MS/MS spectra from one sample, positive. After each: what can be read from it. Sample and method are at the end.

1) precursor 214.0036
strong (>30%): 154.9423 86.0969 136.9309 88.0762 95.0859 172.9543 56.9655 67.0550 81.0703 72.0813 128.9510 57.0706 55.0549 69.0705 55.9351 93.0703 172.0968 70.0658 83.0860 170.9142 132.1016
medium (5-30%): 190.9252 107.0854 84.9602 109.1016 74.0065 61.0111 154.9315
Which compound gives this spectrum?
Losses from the precursor: C3H9N to 154.9315. Retention time: 41 s.

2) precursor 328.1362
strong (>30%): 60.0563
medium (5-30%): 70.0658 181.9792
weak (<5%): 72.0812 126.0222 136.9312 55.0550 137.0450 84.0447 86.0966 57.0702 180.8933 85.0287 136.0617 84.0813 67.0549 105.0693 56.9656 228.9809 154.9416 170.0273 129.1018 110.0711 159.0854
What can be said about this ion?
Ion formula probably C13H23NNaO7+. This ion alone may not settle the call. Retention time: 47 s.
Peak formulas, by exact mass: m/z 70.0658 C4H8N+; m/z 72.0812 C4H10N+

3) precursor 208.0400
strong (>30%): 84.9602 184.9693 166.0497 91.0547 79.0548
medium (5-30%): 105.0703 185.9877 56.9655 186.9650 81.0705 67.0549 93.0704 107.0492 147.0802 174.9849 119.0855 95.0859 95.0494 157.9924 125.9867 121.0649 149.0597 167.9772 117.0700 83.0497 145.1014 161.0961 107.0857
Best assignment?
Not annotated. Retention time: 132 s.

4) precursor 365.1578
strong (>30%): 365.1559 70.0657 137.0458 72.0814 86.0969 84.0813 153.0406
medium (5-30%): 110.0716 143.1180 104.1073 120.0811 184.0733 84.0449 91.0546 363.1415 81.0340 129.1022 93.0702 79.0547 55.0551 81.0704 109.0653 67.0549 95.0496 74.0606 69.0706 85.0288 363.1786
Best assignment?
By mass alone: 120.0811 C8H10N+, 109.0653 C7H9O+, 104.1073 C5H14NO+, 95.0496 C6H7O+, 93.0702 C7H9+, 91.0546 C7H7+, 86.0969 C5H12N+, 85.0288 C4H5O2+, 84.0813 C5H10N+, 84.0449 C4H6NO+, 81.0704 C6H9+, 81.0340 C5H5O+, 79.0547 C6H7+, 74.0606 C3H8NO+, 72.0814 C4H10N+, 70.0657 C4H8N+, 69.0706 C5H9+, 67.0549 C5H7+, 55.0551 C4H7+. Often a marker: 120.0811 (phenylalanine immonium), 104.1073 (choline), 91.0546 (benzyl or tropylium); isomers are possible. Retention time: 133 s.

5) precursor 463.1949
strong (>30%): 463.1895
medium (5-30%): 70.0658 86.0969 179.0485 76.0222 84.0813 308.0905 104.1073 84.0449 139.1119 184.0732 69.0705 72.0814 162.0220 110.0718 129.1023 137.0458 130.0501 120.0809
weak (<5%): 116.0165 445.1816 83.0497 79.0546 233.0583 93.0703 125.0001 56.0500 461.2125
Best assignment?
Candidate ion formulas, none certain: C18H32N4O8P+ (score 0.25, explains 87%). By mass alone: 130.0501 C5H8NO3+, 120.0809 C8H10N+, 104.1073 C5H14NO+, 93.0703 C7H9+, 86.0969 C5H12N+, 84.0813 C5H10N+, 84.0449 C4H6NO+, 83.0497 C5H7O+, 79.0546 C6H7+, 72.0814 C4H10N+, 70.0658 C4H8N+, 69.0705 C5H9+, 56.0500 C3H6N+. Often a marker: 120.0809 (phenylalanine immonium), 104.1073 (choline), 84.0813 (lysine or pipecolate immonium); isomers are possible. Retention time: 135 s.

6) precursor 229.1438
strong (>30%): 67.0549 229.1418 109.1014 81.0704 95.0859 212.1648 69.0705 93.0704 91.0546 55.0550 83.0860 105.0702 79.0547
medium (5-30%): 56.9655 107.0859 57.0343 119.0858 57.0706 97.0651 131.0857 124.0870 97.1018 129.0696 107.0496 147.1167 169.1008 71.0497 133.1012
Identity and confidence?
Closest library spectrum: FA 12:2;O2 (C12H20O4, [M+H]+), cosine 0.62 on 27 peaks; too weak to name it. Candidate ion formulas, none certain: C12H21O4+ (score 0.46, explains 86%). Losses from the precursor: C5H8O4 to 97.1018, C6H10O4 to 83.0860. By mass alone: 169.1008 C13H13+, 124.0870 C6H10N3+, 109.1014 C8H13+, 107.0859 C8H11+, 97.1018 C7H13+, 97.0651 C6H9O+, 95.0859 C7H11+, 93.0704 C7H9+, 83.0860 C6H11+, 81.0704 C6H9+, 79.0547 C6H7+, 71.0497 C4H7O+, 69.0705 C5H9+, 67.0549 C5H7+, 57.0706 C4H9+, 57.0343 C3H5O+, 55.0550 C4H7+. Retention time: 151 s.

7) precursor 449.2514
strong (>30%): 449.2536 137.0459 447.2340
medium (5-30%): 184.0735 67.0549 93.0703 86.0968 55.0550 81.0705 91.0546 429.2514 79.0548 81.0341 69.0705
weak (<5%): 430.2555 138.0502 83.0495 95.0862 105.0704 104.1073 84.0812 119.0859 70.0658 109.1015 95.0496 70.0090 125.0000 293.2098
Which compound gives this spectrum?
By mass alone: 119.0859 C9H11+, 109.1015 C8H13+, 105.0704 C8H9+, 104.1073 C5H14NO+, 95.0862 C7H11+, 95.0496 C6H7O+, 93.0703 C7H9+, 91.0546 C7H7+, 86.0968 C5H12N+, 84.0812 C5H10N+, 83.0495 C5H7O+, 81.0705 C6H9+, 81.0341 C5H5O+, 79.0548 C6H7+, 70.0658 C4H8N+, 69.0705 C5H9+, 67.0549 C5H7+, 55.0550 C4H7+. Retention time: 156 s.

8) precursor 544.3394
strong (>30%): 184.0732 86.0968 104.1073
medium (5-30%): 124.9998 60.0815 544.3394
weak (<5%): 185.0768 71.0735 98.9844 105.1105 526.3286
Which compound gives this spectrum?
Ion formula probably C26H52NNaO7P+. Likely class: Glycerophospholipids. This ion alone may not settle the call. Retention time: 168 s.
Peak formulas, by exact mass: m/z 60.0815 C3H10N+; m/z 86.0968 C5H12N+; m/z 104.1073 C5H14NO+; m/z 544.3394 precursor

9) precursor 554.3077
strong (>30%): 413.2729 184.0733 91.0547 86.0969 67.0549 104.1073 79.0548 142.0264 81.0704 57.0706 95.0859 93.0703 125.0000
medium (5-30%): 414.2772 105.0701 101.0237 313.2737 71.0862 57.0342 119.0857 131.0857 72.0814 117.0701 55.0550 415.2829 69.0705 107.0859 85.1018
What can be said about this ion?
The ion is C25H49NO10P+. Likely class: Glycerophospholipids. Retention time: 173 s.
Peak formulas, by exact mass: m/z 55.0550 C4H7+; m/z 57.0342 C3H5O+; m/z 57.0706 C4H9+; m/z 67.0549 C5H7+; m/z 69.0705 C5H9+; m/z 71.0862 C5H11+; m/z 72.0814 C4H10N+; m/z 79.0548 C6H7+; m/z 81.0704 C6H9+; m/z 85.1018 C6H13+; m/z 86.0969 C5H12N+; m/z 91.0547 C7H7+; m/z 93.0703 C7H9+; m/z 95.0859 C7H11+; m/z 101.0237 C4H5O3+; m/z 104.1073 C5H14NO+; m/z 105.0701 C8H9+; m/z 107.0859 C8H11+; m/z 117.0701 C9H9+; m/z 119.0857 C9H11+; m/z 125.0000 C2H6O4P+; m/z 131.0857 C10H11+; m/z 142.0264 C2H9NO4P+; m/z 184.0733 C5H15NO4P+; m/z 313.2737 C19H37O3+

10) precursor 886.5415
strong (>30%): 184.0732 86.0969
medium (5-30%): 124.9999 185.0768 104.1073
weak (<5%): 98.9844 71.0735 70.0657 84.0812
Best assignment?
By mass alone: 104.1073 C5H14NO+, 86.0969 C5H12N+. Retention time: 180 s.

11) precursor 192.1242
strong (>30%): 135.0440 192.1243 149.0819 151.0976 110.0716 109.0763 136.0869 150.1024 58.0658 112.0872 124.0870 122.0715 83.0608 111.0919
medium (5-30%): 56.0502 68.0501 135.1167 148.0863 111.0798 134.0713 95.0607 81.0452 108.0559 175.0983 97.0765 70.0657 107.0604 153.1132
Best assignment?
Ion formula probably C9H14N5+. Retention time: 225 s.
Peak formulas, by exact mass: m/z 56.0502 C3H6N+; m/z 58.0658 C3H8N+; m/z 68.0501 C4H6N+; m/z 70.0657 C4H8N+; m/z 81.0452 C4H5N2+; m/z 83.0608 C4H7N2+; m/z 95.0607 C5H7N2+ loss of C4H7N3; m/z 97.0765 C5H9N2+ loss of C4H5N3; m/z 107.0604 C6H7N2+ loss of C3H7N3; m/z 108.0559 C5H6N3+ loss of C4H8N2; m/z 109.0763 C6H9N2+ loss of C3H5N3; m/z 110.0716 C5H8N3+ loss of C4H6N2; m/z 111.0919 C6H11N2+ loss of C3H3N3; m/z 112.0872 C5H10N3+ loss of C4H4N2; m/z 122.0715 C6H8N3+ loss of C3H6N2; m/z 124.0870 C6H10N3+ loss of C3H4N2; m/z 134.0713 C7H8N3+ loss of C2H6N2; m/z 136.0869 C7H10N3+ loss of C2H4N2; m/z 149.0819 C7H9N4+ loss of C2H5N; m/z 150.1024 C8H12N3+ loss of CH2N2; m/z 151.0976 C7H11N4+ loss of C2H3N; m/z 153.1132 C7H13N4+ loss of C2HN; m/z 175.0983 C9H11N4+ loss of NH3; m/z 192.1243 precursor

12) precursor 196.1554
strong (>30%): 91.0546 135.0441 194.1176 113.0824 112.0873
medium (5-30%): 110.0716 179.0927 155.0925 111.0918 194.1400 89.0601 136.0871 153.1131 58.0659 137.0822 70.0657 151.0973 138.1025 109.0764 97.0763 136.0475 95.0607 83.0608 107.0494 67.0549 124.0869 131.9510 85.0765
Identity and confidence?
Ion formula probably C9H18N5+. This ion alone may not settle the call. Retention time: 225 s.
Peak formulas, by exact mass: m/z 58.0659 C3H8N+; m/z 67.0549 C5H7+; m/z 70.0657 C4H8N+; m/z 83.0608 C4H7N2+; m/z 85.0765 C4H9N2+; m/z 95.0607 C5H7N2+; m/z 97.0763 C5H9N2+ loss of C4H9N3; m/z 109.0764 C6H9N2+ loss of C3H9N3; m/z 110.0716 C5H8N3+ loss of C4H10N2; m/z 111.0918 C6H11N2+ loss of C3H7N3; m/z 112.0873 C5H10N3+ loss of C4H8N2; m/z 113.0824 C4H9N4+ loss of C5H9N; m/z 124.0869 C6H10N3+ loss of C3H8N2; m/z 136.0871 C7H10N3+ loss of C2H8N2; m/z 137.0822 C6H9N4+ loss of C3H9N; m/z 138.1025 C7H12N3+ loss of C2H6N2; m/z 151.0973 C7H11N4+ loss of C2H7N; m/z 153.1131 C7H13N4+ loss of C2H5N

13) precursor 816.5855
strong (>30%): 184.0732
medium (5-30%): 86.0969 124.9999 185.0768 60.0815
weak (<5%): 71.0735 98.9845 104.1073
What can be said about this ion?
Ion formula probably C46H84NNaO7P+. Likely class: Glycerophospholipids. Retention time: 229 s.
Peak formulas, by exact mass: m/z 60.0815 C3H10N+; m/z 86.0969 C5H12N+

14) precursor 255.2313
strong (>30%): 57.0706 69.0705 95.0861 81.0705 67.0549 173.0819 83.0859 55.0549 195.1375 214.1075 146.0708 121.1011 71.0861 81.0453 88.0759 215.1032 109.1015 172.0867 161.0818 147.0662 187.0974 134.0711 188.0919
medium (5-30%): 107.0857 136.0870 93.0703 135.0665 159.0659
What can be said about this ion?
By mass alone: 109.1015 C8H13+, 95.0861 C7H11+, 83.0859 C6H11+, 81.0705 C6H9+, 71.0861 C5H11+, 69.0705 C5H9+, 67.0549 C5H7+, 57.0706 C4H9+, 55.0549 C4H7+. Retention time: 269 s.

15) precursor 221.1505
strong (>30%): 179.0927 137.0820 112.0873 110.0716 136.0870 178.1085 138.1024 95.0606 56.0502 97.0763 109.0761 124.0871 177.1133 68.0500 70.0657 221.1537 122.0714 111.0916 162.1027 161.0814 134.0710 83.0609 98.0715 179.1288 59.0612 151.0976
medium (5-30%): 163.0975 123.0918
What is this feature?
Ion formula probably C10H17N6+. This ion alone may not settle the call. Retention time: 300 s.
Peak formulas, by exact mass: m/z 56.0502 C3H6N+; m/z 59.0612 C2H7N2+; m/z 68.0500 C4H6N+; m/z 70.0657 C4H8N+; m/z 83.0609 C4H7N2+; m/z 95.0606 C5H7N2+; m/z 97.0763 C5H9N2+; m/z 98.0715 C4H8N3+; m/z 109.0761 C6H9N2+; m/z 110.0716 C5H8N3+; m/z 111.0916 C6H11N2+; m/z 112.0873 C5H10N3+; m/z 122.0714 C6H8N3+ loss of C4H9N3; m/z 123.0918 C7H11N2+ loss of C3H6N4; m/z 124.0871 C6H10N3+ loss of C4H7N3; m/z 134.0710 C7H8N3+ loss of C3H9N3; m/z 136.0870 C7H10N3+ loss of C3H7N3; m/z 137.0820 C6H9N4+ loss of C4H8N2; m/z 138.1024 C7H12N3+ loss of C3H5N3; m/z 151.0976 C7H11N4+ loss of C3H6N2; m/z 162.1027 C9H12N3+ loss of CH5N3; m/z 163.0975 C8H11N4+ loss of C2H6N2; m/z 178.1085 C8H12N5+ loss of C2H5N; m/z 179.1288 C9H15N4+ loss of CH2N2; m/z 221.1537 precursor

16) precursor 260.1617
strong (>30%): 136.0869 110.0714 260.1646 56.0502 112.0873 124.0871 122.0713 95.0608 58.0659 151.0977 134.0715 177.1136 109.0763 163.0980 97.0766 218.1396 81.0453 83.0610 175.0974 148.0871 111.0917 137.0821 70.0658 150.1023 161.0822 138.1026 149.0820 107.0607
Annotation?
Candidate ion formulas, none certain: C12H18N7+ (score 0.09, explains 100%). By mass alone: 138.1026 C7H12N3+, 124.0871 C6H10N3+, 111.0917 C6H11N2+, 110.0714 C5H8N3+, 109.0763 C6H9N2+, 97.0766 C5H9N2+, 95.0608 C5H7N2+, 83.0610 C4H7N2+, 81.0453 C4H5N2+, 70.0658 C4H8N+, 58.0659 C3H8N+, 56.0502 C3H6N+. Often a marker: 110.0714 (histidine immonium), 70.0658 (proline immonium); isomers are possible. Retention time: 320 s.

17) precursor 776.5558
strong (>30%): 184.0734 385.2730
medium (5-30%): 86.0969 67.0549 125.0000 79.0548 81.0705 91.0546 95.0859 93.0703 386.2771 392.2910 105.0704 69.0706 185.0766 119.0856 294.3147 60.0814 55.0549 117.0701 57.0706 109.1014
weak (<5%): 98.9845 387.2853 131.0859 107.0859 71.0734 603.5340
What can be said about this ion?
Ion formula probably C45H79NO7P+. Likely class: Glycerophospholipids. Retention time: 324 s.
Peak formulas, by exact mass: m/z 55.0549 C4H7+; m/z 57.0706 C4H9+; m/z 60.0814 C3H10N+; m/z 67.0549 C5H7+; m/z 69.0706 C5H9+; m/z 79.0548 C6H7+; m/z 81.0705 C6H9+; m/z 86.0969 C5H12N+; m/z 91.0546 C7H7+; m/z 93.0703 C7H9+; m/z 95.0859 C7H11+; m/z 98.9845 H4O4P+; m/z 105.0704 C8H9+; m/z 107.0859 C8H11+; m/z 109.1014 C8H13+; m/z 117.0701 C9H9+; m/z 119.0856 C9H11+; m/z 125.0000 C2H6O4P+; m/z 131.0859 C10H11+; m/z 184.0734 C5H15NO4P+

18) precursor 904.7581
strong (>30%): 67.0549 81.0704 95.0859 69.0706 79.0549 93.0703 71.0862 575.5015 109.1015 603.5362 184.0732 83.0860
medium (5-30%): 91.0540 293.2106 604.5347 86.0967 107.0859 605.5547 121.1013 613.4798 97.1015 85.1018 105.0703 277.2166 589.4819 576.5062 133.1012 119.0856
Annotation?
By mass alone: 133.1012 C10H13+, 121.1013 C9H13+, 119.0856 C9H11+, 109.1015 C8H13+, 107.0859 C8H11+, 105.0703 C8H9+, 97.1015 C7H13+, 95.0859 C7H11+, 93.0703 C7H9+, 91.0540 C7H7+, 86.0967 C5H12N+, 85.1018 C6H13+, 83.0860 C6H11+, 81.0704 C6H9+, 79.0549 C6H7+, 71.0862 C5H11+, 69.0706 C5H9+, 67.0549 C5H7+. Often a marker: 91.0540 (benzyl or tropylium); isomers are possible. Retention time: 328 s.

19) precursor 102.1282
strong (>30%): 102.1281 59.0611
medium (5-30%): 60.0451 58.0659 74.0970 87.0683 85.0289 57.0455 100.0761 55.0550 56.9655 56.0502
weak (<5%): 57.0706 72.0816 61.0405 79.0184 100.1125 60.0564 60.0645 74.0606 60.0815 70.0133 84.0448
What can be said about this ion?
The ion is C6H16N+. Retention time: 343 s.

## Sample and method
Organism or sample type: Mus musculus
Mass spectrometer: Q Exactive
Study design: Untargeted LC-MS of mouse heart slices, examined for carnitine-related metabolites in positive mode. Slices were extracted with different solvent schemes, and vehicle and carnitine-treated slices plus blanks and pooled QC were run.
Extract: methanol-water (1:1)
Latitude and longitude as deposited: 35.19 N, 97.44 W
Method: C8 column, positive mode, Q Exactive
Material: heart slices
Dataset: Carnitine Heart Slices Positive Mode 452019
